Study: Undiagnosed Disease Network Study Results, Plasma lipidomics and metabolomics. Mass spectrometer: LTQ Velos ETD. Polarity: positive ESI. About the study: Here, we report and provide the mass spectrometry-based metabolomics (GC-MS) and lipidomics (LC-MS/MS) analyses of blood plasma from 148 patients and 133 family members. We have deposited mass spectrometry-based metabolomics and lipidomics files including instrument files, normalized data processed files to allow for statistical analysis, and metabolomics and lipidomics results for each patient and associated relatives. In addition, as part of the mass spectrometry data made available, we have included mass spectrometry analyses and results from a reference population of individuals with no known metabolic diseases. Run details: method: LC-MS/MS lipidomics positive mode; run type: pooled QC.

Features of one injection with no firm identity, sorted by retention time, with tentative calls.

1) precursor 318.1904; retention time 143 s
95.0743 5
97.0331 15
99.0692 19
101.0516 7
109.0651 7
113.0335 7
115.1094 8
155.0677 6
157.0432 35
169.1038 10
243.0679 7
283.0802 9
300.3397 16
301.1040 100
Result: Composition C15H28NO6+; not identified further. This scan alone may not settle the call. Some main peaks are unassigned, so the spectrum may be mixed.

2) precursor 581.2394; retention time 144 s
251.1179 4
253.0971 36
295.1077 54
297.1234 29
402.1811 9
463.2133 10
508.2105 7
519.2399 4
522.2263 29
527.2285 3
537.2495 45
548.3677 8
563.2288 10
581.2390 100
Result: Ion C33H33N4O6+, likely [M+H]+ of C33H32N4O6; structure open. Likely class: Tetrapyrroles and derivatives.
Peak assignments: 251.1179: C16H15N2O+ | 253.0971: C15H13N2O2+ | 295.1077: C17H15N2O3+ | 297.1234: C17H17N2O3+ | 402.1811: C24H24N3O3+ | 463.2133: C29H27N4O2+ | 508.2105: C32H30NO5+ loss of CH3N3O | 519.2399: C32H31N4O3+ loss of CH2O3 | 527.2285: C30H31N4O5+ loss of C3H2O | 537.2495: C32H33N4O4+ loss of CO2 | 563.2288: C33H31N4O5+ loss of H2O | 581.2390: precursor

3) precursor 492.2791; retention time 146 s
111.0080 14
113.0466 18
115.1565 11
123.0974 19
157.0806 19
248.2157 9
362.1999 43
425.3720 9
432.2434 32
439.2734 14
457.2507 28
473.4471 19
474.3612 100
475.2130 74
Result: Composition C23H42NO10+; not identified further. This scan alone may not settle the call.

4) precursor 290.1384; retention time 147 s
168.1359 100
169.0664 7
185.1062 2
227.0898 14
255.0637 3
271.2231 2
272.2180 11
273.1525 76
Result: Composition C16H20NO4+; not identified further. This scan alone may not settle the call. Some main peaks are unassigned, so the spectrum may be mixed.

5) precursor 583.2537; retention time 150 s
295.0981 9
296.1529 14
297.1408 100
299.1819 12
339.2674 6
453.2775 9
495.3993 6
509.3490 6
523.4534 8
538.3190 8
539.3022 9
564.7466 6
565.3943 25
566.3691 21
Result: Ion formula probably C33H35N4O6+. This scan alone may not settle the call.

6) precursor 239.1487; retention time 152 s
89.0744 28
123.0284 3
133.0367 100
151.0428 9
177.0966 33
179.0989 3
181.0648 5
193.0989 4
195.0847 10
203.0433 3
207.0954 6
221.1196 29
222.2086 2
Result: Composition C10H23O6+; not identified further. This scan alone may not settle the call. Some main peaks are unassigned, so the spectrum may be mixed.

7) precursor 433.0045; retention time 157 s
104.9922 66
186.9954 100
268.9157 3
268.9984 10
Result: Probably not a sample metabolite as such: salt cluster ion, C10H15O10Na6+.

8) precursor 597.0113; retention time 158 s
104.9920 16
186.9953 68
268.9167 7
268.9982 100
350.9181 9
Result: Probably not a sample metabolite as such: salt cluster ion, C14H21O14Na8+.

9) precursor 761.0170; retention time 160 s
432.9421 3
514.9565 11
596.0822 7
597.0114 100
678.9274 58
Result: Probably not a sample metabolite as such: salt cluster ion, C18H27O18Na10+. This scan alone may not settle the call.

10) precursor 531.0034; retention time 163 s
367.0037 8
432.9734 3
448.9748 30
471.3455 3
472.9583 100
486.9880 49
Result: Reads as inorganic or metal-containing ion.

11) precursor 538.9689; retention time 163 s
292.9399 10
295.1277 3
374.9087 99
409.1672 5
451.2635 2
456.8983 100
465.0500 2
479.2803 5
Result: Reads as inorganic or metal-containing ion. This scan alone may not settle the call.

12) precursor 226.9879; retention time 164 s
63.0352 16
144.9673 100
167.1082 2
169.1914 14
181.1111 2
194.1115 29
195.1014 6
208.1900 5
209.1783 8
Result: Probably not a sample metabolite as such: salt cluster ion, C4H7O5Na4+. This scan alone may not settle the call.

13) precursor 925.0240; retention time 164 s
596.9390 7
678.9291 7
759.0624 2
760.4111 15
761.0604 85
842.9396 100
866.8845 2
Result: Probably not a sample metabolite as such: salt cluster ion, C22H33O22Na12+. This scan alone may not settle the call.

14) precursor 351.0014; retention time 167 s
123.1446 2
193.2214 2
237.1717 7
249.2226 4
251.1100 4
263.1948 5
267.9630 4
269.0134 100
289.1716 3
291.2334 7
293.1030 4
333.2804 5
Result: Probably not a sample metabolite as such: salt cluster ion, C8H12O8Na5+. This scan alone may not settle the call.

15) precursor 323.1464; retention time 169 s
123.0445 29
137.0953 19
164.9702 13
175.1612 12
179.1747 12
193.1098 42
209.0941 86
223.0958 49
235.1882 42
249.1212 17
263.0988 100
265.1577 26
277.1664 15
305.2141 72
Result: Ion formula probably C15H24NaO6+. This scan alone may not settle the call.

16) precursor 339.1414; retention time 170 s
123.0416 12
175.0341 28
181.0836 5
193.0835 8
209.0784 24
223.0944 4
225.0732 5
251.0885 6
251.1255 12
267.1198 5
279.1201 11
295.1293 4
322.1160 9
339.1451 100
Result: Mass differences fit NH3 to 322.1160, C2H4O2 to 279.1201, C6H10O4 to 193.0835.

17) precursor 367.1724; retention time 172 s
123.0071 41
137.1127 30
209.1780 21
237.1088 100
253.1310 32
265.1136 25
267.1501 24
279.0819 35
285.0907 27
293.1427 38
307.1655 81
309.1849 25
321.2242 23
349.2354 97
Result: Ion formula probably C17H28NaO7+. This scan alone may not settle the call.

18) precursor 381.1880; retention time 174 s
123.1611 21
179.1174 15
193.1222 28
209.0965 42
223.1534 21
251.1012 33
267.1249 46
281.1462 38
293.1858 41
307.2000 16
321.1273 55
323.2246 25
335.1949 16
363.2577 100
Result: Ion formula probably C18H30NaO7+. This scan alone may not settle the call.

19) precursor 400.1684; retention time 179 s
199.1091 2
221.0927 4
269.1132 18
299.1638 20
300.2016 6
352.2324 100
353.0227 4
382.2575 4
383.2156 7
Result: Composition C21H26N3O3S+; not identified further. This scan alone may not settle the call.

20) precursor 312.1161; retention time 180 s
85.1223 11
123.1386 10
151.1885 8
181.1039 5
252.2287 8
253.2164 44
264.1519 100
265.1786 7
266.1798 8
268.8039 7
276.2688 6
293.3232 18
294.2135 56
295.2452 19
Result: Composition C17H18N3OS+; not identified further. This scan alone may not settle the call.

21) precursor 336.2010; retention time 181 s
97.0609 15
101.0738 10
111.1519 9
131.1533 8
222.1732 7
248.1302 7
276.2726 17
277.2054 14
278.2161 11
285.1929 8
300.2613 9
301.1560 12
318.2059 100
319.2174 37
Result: Ion formula probably C15H30NO7+. This ion alone may not settle the call.

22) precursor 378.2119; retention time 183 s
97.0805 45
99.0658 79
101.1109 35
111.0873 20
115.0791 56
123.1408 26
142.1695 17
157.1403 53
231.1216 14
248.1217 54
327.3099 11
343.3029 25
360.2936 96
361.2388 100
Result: Ion formula probably C17H32NO8+. This scan alone may not settle the call. Some main peaks are unassigned, so the spectrum may be mixed.

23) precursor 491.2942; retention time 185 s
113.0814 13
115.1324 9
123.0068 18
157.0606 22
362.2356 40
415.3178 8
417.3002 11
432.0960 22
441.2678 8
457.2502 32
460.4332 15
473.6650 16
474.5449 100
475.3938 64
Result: Fragments with one fitting formula: 157.0606 C6H9N2O3+, 113.0814 C4H9N4+.

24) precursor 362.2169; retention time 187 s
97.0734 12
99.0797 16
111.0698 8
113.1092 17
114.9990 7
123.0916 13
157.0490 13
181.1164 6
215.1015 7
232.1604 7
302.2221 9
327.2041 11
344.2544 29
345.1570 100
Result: Composition C17H32NO7+; not identified further. This scan alone may not settle the call.

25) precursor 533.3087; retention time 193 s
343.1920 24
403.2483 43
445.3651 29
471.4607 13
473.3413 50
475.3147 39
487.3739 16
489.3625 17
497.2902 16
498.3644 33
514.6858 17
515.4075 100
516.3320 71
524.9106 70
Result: Ion formula probably C28H46NaO8+. This scan alone may not settle the call. Some main peaks are unassigned, so the spectrum may be mixed.

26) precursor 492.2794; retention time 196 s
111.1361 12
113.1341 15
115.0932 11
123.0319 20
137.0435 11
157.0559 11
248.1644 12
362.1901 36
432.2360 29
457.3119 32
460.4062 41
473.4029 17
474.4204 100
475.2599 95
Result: Composition C23H42NO10+; not identified further. This scan alone may not settle the call.

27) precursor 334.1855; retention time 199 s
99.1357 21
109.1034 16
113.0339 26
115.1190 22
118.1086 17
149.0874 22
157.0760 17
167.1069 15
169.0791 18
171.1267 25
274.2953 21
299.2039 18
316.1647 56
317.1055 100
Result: Composition C15H28NO7+; not identified further. This scan alone may not settle the call. Some main peaks are unassigned, so the spectrum may be mixed.

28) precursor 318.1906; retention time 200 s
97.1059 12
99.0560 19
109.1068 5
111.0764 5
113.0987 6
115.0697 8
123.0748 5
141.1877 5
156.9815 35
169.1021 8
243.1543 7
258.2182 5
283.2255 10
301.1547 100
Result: Composition C15H28NO6+; not identified further. This scan alone may not settle the call.

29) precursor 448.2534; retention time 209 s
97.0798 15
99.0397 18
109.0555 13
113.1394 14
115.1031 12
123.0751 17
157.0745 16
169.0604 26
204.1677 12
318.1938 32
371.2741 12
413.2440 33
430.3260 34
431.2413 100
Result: Ion formula probably C21H38NO9+. This scan alone may not settle the call. Some main peaks are unassigned, so the spectrum may be mixed.
